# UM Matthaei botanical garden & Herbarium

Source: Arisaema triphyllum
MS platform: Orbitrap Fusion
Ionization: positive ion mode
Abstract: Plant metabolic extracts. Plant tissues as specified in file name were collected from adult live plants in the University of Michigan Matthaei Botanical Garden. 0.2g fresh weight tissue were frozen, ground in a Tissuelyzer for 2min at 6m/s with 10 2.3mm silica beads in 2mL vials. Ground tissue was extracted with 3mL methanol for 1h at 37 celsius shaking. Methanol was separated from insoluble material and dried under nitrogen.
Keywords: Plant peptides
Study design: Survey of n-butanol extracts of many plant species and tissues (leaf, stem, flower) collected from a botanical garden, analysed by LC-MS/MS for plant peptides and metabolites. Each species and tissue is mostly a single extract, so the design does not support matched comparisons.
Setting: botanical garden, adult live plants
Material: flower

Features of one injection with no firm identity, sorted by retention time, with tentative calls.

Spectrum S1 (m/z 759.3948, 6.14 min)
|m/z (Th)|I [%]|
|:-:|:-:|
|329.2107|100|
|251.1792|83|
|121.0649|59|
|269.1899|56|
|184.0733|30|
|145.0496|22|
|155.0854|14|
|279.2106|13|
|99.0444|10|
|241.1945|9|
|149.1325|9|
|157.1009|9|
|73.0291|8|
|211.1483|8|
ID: Best ion formula, uncertain: C41H59O13+.
Assigned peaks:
- 329.2107: C21H29O3+
- 279.2106: C21H27+
- 241.1945: C18H25+
- 211.1483: C16H19+
- 184.0733: C9H12O4+•
- 157.1009: C12H13+
- 155.0854: C12H11+
- 149.1325: C11H17+
- 121.0649: C8H9O+
- 99.0444: C5H7O2+
- 73.0291: C3H5O2+

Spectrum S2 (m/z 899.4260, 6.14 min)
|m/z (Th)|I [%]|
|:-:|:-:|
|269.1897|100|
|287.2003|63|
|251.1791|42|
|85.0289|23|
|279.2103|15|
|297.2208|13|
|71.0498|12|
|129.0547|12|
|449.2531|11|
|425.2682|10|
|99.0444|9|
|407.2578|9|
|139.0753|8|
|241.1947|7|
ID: Best ion formula, uncertain: C44H67O19+.
Assigned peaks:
- 449.2531: C25H37O7+
- 425.2682: C27H37O4+
- 407.2578: C27H35O3+
- 297.2208: C21H29O+
- 279.2103: C21H27+
- 241.1947: C18H25+
- 139.0753: C8H11O2+
- 99.0444: C5H7O2+
- 85.0289: C4H5O2+
- 71.0498: C4H7O+

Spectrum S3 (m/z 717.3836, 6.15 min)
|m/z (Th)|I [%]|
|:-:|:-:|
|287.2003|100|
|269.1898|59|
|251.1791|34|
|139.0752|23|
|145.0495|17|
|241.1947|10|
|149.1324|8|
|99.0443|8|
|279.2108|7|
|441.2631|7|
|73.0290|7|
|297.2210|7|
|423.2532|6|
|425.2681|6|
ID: Formula candidates: C39H57O12+ (score 0.71, explains 96%). The first would be C39H56O12 as [M+H]+. If C39H57O12+: main product ions: 441.2631 C27H37O5+, 425.2681 C27H37O4+, 423.2532 C27H35O4+, 297.2210 C21H29O+, 279.2108 C21H27+, 241.1947 C18H25+, 149.1324 C11H17+, 139.0752 C8H11O2+, 99.0443 C5H7O2+, 73.0290 C3H5O2+. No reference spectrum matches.

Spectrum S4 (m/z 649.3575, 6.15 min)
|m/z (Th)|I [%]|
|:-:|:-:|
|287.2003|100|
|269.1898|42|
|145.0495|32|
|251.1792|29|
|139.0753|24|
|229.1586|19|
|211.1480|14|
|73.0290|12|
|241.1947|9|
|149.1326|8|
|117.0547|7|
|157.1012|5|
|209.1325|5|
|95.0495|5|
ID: Best ion formula, uncertain: C35H53O11+.
Assigned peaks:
- 241.1947: C18H25+
- 229.1586: C16H21O+
- 211.1480: C16H19+
- 209.1325: C16H17+
- 157.1012: C12H13+
- 149.1326: C11H17+
- 139.0753: C8H11O2+
- 117.0547: C5H9O3+
- 95.0495: C6H7O+
- 73.0290: C3H5O2+

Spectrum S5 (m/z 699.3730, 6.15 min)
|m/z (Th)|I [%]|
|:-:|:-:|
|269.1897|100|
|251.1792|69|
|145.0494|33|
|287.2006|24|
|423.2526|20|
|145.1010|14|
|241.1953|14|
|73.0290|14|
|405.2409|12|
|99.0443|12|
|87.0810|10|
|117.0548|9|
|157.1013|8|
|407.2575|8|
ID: Best ion formula, uncertain: C39H55O11+.
Assigned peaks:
- 423.2526: C27H35O4+
- 407.2575: C27H35O3+
- 241.1953: C18H25+
- 157.1013: C12H13+
- 145.1010: C11H13+
- 117.0548: C5H9O3+
- 99.0443: C5H7O2+
- 87.0810: C5H11O+
- 73.0290: C3H5O2+

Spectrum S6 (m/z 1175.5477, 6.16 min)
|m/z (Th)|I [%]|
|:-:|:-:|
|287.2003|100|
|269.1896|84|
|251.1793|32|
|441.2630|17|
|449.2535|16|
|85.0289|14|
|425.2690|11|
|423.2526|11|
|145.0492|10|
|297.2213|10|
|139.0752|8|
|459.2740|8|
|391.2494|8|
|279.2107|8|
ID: Best ion formula, uncertain: C54H88NaO26+. This ion alone may not settle the call.
Assigned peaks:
- 459.2740: C27H39O6+
- 449.2535: C25H37O7+
- 441.2630: C27H37O5+
- 425.2690: C27H37O4+
- 423.2526: C27H35O4+
- 297.2213: C21H29O+
- 279.2107: C21H27+
- 139.0752: C8H11O2+
- 85.0289: C4H5O2+

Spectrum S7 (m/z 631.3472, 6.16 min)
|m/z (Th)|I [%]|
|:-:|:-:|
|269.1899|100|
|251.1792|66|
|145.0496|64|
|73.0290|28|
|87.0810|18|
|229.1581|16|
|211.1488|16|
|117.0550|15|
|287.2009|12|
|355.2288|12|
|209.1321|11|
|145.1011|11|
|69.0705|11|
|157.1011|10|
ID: Best ion formula, uncertain: C35H51O10+. This ion alone may not settle the call.
Assigned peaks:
- 229.1581: C16H21O+
- 211.1488: C16H19+
- 209.1321: C16H17+
- 157.1011: C12H13+
- 145.1011: C11H13+
- 117.0550: C5H9O3+
- 87.0810: C5H11O+
- 73.0290: C3H5O2+
- 69.0705: C5H9+

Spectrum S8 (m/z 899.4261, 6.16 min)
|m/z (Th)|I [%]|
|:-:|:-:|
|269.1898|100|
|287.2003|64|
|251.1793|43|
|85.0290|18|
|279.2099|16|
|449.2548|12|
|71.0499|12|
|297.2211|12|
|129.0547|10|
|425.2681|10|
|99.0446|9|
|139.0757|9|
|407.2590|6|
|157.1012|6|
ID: Best ion formula, uncertain: C44H67O19+.
Assigned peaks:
- 449.2548: C25H37O7+
- 425.2681: C27H37O4+
- 407.2590: C27H35O3+
- 297.2211: C21H29O+
- 279.2099: C21H27+
- 157.1012: C12H13+
- 139.0757: C8H11O2+
- 99.0446: C5H7O2+
- 85.0290: C4H5O2+
- 71.0499: C4H7O+

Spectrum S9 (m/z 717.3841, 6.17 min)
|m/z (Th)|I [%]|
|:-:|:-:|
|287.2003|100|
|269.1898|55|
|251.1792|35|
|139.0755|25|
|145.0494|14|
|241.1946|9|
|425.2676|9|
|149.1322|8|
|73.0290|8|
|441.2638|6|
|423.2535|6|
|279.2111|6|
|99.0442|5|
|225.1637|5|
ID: Formula candidates: C39H57O12+ (score 0.69, explains 93%). The first would be C39H56O12 as [M+H]+. If C39H57O12+: peaks explained: 441.2638 C27H37O5+, 425.2676 C27H37O4+, 423.2535 C27H35O4+, 279.2111 C21H27+, 241.1946 C18H25+, 225.1637 C17H21+, 149.1322 C11H17+, 139.0755 C8H11O2+, 99.0442 C5H7O2+, 73.0290 C3H5O2+. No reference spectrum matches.

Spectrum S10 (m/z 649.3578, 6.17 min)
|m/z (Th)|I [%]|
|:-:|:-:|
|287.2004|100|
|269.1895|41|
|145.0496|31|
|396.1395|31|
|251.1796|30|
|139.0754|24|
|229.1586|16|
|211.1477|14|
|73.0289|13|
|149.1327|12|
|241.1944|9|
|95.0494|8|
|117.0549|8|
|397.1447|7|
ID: Best ion formula, uncertain: C35H53O11+.
Assigned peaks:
- 241.1944: C18H25+
- 229.1586: C16H21O+
- 211.1477: C16H19+
- 149.1327: C11H17+
- 139.0754: C8H11O2+
- 117.0549: C5H9O3+
- 95.0494: C6H7O+
- 73.0289: C3H5O2+

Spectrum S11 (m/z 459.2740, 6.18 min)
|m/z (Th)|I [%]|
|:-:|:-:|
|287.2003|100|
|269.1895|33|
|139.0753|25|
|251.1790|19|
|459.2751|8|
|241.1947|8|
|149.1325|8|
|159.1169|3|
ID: Ion C27H39O6+, likely [M+H]+ of C27H38O6; structure open. Likely class: Steroids and steroid derivatives.
Assigned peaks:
- 459.2751: C27H39O6+ (precursor)
- 241.1947: C18H25+
- 149.1325: C11H17+
- 139.0753: C8H11O2+

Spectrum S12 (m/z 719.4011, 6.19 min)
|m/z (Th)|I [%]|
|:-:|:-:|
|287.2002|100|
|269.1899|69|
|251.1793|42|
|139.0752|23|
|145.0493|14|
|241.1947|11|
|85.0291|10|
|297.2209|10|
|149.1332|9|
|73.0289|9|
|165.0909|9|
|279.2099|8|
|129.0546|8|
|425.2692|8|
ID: Formula candidates: C39H59O12+ (score 0.16, explains 82%). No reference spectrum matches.

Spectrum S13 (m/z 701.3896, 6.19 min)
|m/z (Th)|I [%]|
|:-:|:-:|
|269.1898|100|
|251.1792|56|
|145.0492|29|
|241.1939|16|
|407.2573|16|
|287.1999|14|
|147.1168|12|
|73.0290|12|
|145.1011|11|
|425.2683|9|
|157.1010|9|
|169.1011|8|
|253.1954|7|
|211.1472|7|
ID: Best ion formula, uncertain: C39H57O11+.
Assigned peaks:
- 425.2683: C27H37O4+
- 407.2573: C27H35O3+
- 253.1954: C19H25+
- 211.1472: C16H19+
- 169.1011: C13H13+
- 157.1010: C12H13+
- 147.1168: C11H15+
- 145.1011: C11H13+
- 73.0290: C3H5O2+

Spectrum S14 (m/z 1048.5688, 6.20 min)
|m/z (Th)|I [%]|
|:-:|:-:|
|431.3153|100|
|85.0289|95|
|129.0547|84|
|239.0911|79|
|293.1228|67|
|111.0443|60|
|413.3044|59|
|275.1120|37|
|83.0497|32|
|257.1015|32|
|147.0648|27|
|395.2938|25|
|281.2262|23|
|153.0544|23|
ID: [M+NH4]+ of C51H82O21; probably Chonglou Saponin VII, CC1CCC2(OC1)OC1CC3C4CC=C5CC(OC6OC(CO)C(OC7OC(C)C(OC8OC(C)C(O)C(O)C8O)C(O)C7O)C(O)C6OC6OC(C)C(O)C(O)C6O)CCC5(C)C4CCC3(C)C1(O)C2C or a near isomer. Likely class: Steroids and steroid derivatives.
Assigned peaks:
- 431.3153: C27H43O4+
- 413.3044: C27H41O3+
- 395.2938: C27H39O2+
- 293.1228: C12H21O8+
- 281.2262: C21H29+
- 275.1120: C12H19O7+
- 257.1015: C12H17O6+
- 239.0911: C12H15O5+
- 153.0544: C8H9O3+
- 147.0648: C6H11O4+
- 111.0443: C6H7O2+
- 85.0289: C4H5O2+
- 83.0497: C5H7O+

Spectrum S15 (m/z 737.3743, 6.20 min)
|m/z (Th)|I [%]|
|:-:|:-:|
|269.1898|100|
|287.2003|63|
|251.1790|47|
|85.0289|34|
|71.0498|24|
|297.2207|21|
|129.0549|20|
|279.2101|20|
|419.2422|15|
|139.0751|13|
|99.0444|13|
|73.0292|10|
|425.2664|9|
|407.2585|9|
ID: Formula candidates: C38H57O14+ (score 0.59, explains 84%). The first would be C38H56O14 as [M+H]+. If C38H57O14+: assigned ions: 419.2422 C24H35O6+, 407.2585 C27H35O3+, 297.2207 C21H29O+, 279.2101 C21H27+, 139.0751 C8H11O2+, 99.0444 C5H7O2+, 85.0289 C4H5O2+, 73.0292 C3H5O2+, 71.0498 C4H7O+. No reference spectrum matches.
